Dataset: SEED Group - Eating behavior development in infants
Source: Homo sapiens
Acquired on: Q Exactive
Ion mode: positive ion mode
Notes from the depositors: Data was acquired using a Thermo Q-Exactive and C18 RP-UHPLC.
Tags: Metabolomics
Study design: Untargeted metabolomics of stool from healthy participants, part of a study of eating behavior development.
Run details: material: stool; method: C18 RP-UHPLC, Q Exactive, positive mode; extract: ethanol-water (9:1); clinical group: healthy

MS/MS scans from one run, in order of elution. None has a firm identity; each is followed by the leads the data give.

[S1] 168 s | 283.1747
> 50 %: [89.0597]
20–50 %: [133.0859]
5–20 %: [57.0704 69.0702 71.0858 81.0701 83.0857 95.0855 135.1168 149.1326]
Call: Likely Hexaethylene glycol, OCCOCCOCCOCCOCCOCCO or a close isomer (C12H26O7, [M+H]+). (p = 0.76).
Chance of each structure for C12H26O7 [M+H]+: Hexaethylene glycol, OCCOCCOCCOCCOCCOCCO: 0.49; something else: 0.51
Peaks: 57.0704: C4H9+; 69.0702: C5H9+; 71.0858: C5H11+; 81.0701: C6H9+; 83.0857: C6H11+; 89.0597: C4H9O2+; 95.0855: C7H11+; 135.1168: C10H15+; 149.1326: C11H17+

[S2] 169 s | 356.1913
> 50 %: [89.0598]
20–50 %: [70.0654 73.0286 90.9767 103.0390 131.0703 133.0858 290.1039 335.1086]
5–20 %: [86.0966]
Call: Best ion formula, uncertain: C14H30NO9+. (p = 0.65).
Peaks: 73.0286: C3H5O2+; 89.0598: C4H9O2+; 103.0390: C4H7O3+; 131.0703: C6H11O3+

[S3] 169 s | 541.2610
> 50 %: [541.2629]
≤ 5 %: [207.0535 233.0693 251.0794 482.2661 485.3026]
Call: Best ion formula, uncertain: C22H46KO12+. Another ion of the same compound would help confirm this.
